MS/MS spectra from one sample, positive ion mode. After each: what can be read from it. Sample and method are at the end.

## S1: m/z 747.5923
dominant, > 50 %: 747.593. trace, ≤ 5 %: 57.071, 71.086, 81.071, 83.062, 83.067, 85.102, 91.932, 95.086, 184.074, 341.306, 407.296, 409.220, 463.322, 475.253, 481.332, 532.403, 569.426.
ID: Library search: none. No formula scored well. Small ions: 95.086 C7H11+, 85.102 C6H13+, 83.062 C4H7N2+, 81.071 C6H9+, 71.086 C5H11+, 57.071 C4H9+. Retention 6.9 min.

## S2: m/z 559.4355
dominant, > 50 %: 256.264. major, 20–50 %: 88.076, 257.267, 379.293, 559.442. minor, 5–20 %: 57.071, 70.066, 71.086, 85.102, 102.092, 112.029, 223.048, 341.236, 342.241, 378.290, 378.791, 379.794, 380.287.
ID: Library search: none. No formula scored well. Small ions: 88.076 C4H10NO+, 85.102 C6H13+, 71.086 C5H11+, 70.066 C4H8N+, 57.071 C4H9+. Retention 6.9 min.

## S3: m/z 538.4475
dominant, > 50 %: 81.071 [C6H9+], 95.086 [C7H11+], 101.060 [C5H9O2+], 503.409 [C32H55O4+ loss of H2O + NH3], 521.422 [C32H57O5+ loss of NH3]. major, 20–50 %: 67.055 [C5H7+], 69.071 [C5H9+], 83.050 [C5H7O+], 83.086 [C6H11+], 93.071 [C7H9+], 97.102 [C7H13+], 109.102 [C8H13+], 111.045 [C6H7O2+], 119.086 [C9H11+], 129.055 [C6H9O3+], 223.170 [C14H23O2+], 391.357 [C26H47O2+], 522.423.
ID: Ion formula probably C32H60NO5+. This scan alone may not settle the call. Retention 6.9 min.

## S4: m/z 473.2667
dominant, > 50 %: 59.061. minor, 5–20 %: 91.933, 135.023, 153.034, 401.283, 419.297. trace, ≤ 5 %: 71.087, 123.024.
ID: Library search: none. Ranked ion formulas (unconfirmed): C26H37N2O6+ (score 0.11, explains 65%). Small ions: 59.061 C2H7N2+. Retention 6.9 min.

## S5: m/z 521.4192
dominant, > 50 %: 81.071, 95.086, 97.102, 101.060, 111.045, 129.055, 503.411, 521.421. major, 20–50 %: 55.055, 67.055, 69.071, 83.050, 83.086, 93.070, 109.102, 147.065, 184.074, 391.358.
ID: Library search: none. No formula scored well. Losses from the precursor: H2O to 503.411. Small ions: 109.102 C8H13+, 97.102 C7H13+, 95.086 C7H11+, 93.070 C7H9+, 83.086 C6H11+, 81.071 C6H9+, 69.071 C5H9+, 67.055 C5H7+, 55.055 C4H7+. Retention 6.9 min.

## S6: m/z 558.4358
dominant, > 50 %: 256.264 [C16H34NO+], 558.438 [precursor]. minor, 5–20 %: 70.066, 88.076, 102.092, 257.267, 378.289 [C19H40NO6+], 378.791. trace, ≤ 5 %: 57.071 [C4H9+], 62.049, 71.086 [C5H11+], 91.934, 341.238, 379.293.
ID: Ion formula probably C31H60NO7+. This scan alone may not settle the call. Retention 6.9 min.

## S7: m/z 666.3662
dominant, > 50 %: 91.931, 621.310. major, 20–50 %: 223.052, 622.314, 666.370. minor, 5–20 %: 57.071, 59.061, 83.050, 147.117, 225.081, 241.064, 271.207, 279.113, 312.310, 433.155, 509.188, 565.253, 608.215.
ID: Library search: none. No formula scored well. Losses from the precursor: C2H7N to 621.310. Small ions: 147.117 C11H15+, 59.061 C2H7N2+, 57.071 C4H9+. Retention 6.9 min.

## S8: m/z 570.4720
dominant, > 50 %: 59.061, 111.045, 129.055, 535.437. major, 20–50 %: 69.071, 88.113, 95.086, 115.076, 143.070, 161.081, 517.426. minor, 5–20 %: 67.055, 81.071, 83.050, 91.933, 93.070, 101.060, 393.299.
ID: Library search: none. No formula scored well. Losses from the precursor: H2O + NH3 to 535.437. Small ions: 95.086 C7H11+, 93.070 C7H9+, 88.113 C5H14N+, 81.071 C6H9+, 69.071 C5H9+, 67.055 C5H7+, 59.061 C2H7N2+. Retention 6.9 min.

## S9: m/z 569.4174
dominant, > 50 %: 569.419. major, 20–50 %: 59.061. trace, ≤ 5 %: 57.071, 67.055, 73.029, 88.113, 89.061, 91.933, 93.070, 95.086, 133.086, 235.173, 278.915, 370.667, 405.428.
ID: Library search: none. Ranked ion formulas (unconfirmed): C31H57N2O7+ (score 0.18, explains 71%). Small ions: 95.086 C7H11+, 93.070 C7H9+, 89.061 C4H9O2+, 88.113 C5H14N+, 73.029 C3H5O2+, 67.055 C5H7+, 59.061 C2H7N2+, 57.071 C4H9+. Retention 7.0 min.

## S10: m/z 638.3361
dominant, > 50 %: 223.052, 509.186 [C25H35O7P2+], 621.311 [C33H51O7P2+ loss of NH3]. major, 20–50 %: 57.071 [C4H9+], 279.115, 453.123 [C21H27O7P2+], 565.249 [C29H43O7P2+ loss of C4H11N], 622.315. minor, 5–20 %: 91.933, 147.117 [C11H15+], 159.080 [C11H11O+], 215.144 [C15H19O+], 241.063 [C11H14O4P+], 271.206 [C19H27O+], 297.125 [C15H22O4P+], 335.178, 397.061 [C17H19O7P2+], 510.188.
ID: [M+NH4]+ of C33H50O7P2; best candidate, uncertain: CC(C)(C)c1ccc(OP2OCC3(CO2)COP(=O)(Oc2ccc(C(C)(C)C)cc2C(C)(C)C)OC3)c(C(C)(C)C)c1. Retention 7.0 min.
Ranked candidates for C33H50O7P2 [M+NH4]+: CC(C)(C)c1ccc(OP2OCC3(CO2)COP(=O)(Oc2ccc(C(C)(C)C)cc2C(C)(C)C)OC3)c(C(C)(C)C)c1, p=0.55; other, p=0.45

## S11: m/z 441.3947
dominant, > 50 %: 59.061. major, 20–50 %: 57.071 [C4H9+], 71.086 [C5H11+], 101.060 [C5H9O2+], 111.044 [C6H7O2+], 129.055 [C6H9O3+]. minor, 5–20 %: 85.102 [C6H13+], 91.930, 95.086 [C7H11+], 147.065 [C6H11O4+], 241.180 [C14H25O3+], 256.263. trace, ≤ 5 %: 87.045, 119.071, 175.046.
ID: Likely formula C27H52O4 ([M+H]+, ion C27H53O4+). Retention 7.0 min.
Ranked candidates for C27H52O4 [M+H]+: CCCCCCCCCCCCCOC(=O)CCCCC(=O)OCCCCCCCC (in silico), p=0.14; other, p=0.86

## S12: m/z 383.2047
dominant, > 50 %: 383.204 [precursor]. major, 20–50 %: 103.076 [C5H11O2+]. minor, 5–20 %: 59.050 [C3H7O+], 59.061, 81.071 [C6H9+]. trace, ≤ 5 %: 71.065, 71.086 [C5H11+], 87.045 [C4H7O2+], 91.931, 95.087 [C7H11+], 107.050 [C7H7O+], 134.086, 173.132, 267.121 [C12H20NaO5+], 281.137 [C13H22NaO5+], 295.828, 327.143 [C14H24NaO7+ loss of C4H8], 338.344.
ID: [M+Na]+ of C18H32O7, probably Tributyl citrate, CCCCOC(=O)CC(O)(CC(=O)OCCCC)C(=O)OCCCC. This scan alone may not settle the call. Retention 7.0 min.
Ranked candidates for C18H32O7 [M+Na]+: Tributyl citrate, CCCCOC(=O)CC(O)(CC(=O)OCCCC)C(=O)OCCCC, p=0.74; other, p=0.26

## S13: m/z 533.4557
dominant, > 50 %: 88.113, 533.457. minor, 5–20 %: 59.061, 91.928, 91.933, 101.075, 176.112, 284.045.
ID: Ion formula C32H62NaO4+; adduct and structure open. This ion alone may not settle the call. Retention 7.1 min.

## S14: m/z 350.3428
dominant, > 50 %: 350.341 [precursor]. major, 20–50 %: 59.061, 86.097 [C5H12N+], 112.076 [C6H10NO+]. minor, 5–20 %: 69.071 [C5H9+], 80.949, 91.930. trace, ≤ 5 %: 75.084, 143.090, 171.119.
ID: Likely formula C23H43NO ([M+H]+, ion C23H44NO+). Likely class: Piperidines. Retention 7.1 min.

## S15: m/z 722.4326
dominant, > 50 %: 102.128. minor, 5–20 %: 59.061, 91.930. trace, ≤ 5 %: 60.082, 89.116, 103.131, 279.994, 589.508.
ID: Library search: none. No formula scored well. Small ions: 102.128 C6H16N+, 59.061 C2H7N2+. Retention 7.1 min.

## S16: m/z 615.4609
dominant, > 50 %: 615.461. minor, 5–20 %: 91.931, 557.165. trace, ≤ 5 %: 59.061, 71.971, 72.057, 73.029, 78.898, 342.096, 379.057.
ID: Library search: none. No formula scored well. Small ions: 73.029 C3H5O2+, 59.061 C2H7N2+. Retention 7.1 min.

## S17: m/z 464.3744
dominant, > 50 %: 74.097 [C4H12N+]. major, 20–50 %: 88.113 [C5H14N+]. minor, 5–20 %: 57.071 [C4H9+], 59.061, 91.929. trace, ≤ 5 %: 149.024, 450.651.
ID: Ion formula probably C28H50NO4+. This scan alone may not settle the call. Retention 7.1 min.

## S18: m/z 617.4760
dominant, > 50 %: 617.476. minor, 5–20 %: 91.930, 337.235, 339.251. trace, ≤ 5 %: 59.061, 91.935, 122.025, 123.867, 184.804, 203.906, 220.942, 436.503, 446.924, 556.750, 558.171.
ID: Ion formula probably C36H66NaO6+. Retention 7.3 min.

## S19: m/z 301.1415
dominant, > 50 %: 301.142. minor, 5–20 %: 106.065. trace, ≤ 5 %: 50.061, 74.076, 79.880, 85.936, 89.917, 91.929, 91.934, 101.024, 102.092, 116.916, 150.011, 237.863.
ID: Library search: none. No formula scored well. Small ions: 106.065 C7H8N+, 101.024 C4H5O3+. Retention 7.3 min.

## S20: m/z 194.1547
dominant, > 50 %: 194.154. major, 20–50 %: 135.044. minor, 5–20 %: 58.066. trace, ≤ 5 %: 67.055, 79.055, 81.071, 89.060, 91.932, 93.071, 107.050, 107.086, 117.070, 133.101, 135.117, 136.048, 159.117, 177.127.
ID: Likely formula C12H19NO ([M+H]+, ion C12H20NO+). Retention 7.3 min.

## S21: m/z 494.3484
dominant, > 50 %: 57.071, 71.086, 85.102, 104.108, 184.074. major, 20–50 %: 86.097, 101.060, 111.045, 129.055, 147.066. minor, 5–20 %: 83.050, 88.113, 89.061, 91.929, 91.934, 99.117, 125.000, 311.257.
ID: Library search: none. No formula scored well. Small ions: 104.108 C5H14NO+, 99.117 C7H15+, 89.061 C4H9O2+, 88.113 C5H14N+, 86.097 C5H12N+, 85.102 C6H13+, 71.086 C5H11+, 57.071 C4H9+. Retention 7.3 min.

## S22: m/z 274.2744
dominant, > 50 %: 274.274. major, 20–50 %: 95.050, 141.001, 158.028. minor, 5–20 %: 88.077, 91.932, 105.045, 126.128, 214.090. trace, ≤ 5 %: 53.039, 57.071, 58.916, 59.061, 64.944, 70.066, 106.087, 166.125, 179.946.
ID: Ion formula C16H36NO2+; adduct and structure open. Retention 7.3 min.

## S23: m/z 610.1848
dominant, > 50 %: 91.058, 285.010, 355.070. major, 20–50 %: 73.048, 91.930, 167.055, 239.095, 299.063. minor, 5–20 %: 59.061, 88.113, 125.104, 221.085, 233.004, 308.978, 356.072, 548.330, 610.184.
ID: Reads as siloxane background ion. Retention 7.4 min.

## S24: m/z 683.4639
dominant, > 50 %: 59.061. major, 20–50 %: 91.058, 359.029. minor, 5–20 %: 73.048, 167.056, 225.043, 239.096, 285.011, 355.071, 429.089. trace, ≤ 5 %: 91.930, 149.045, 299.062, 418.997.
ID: Reads as siloxane background ion. Retention 7.4 min.

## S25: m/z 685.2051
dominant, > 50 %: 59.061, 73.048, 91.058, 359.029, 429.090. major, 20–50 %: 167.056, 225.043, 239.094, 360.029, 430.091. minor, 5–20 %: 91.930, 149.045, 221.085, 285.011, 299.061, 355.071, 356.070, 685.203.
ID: Reads as siloxane background ion. Retention 7.4 min.

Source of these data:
Source: Homo sapiens
Acquired on: Q-Exactive
Study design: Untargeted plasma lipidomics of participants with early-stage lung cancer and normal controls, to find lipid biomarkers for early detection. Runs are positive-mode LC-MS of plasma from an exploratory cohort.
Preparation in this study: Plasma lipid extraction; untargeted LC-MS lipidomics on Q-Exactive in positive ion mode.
This injection: clinical group: early-stage lung cancer; method: positive mode LC-MS, Q-Exactive; material: plasma
Study: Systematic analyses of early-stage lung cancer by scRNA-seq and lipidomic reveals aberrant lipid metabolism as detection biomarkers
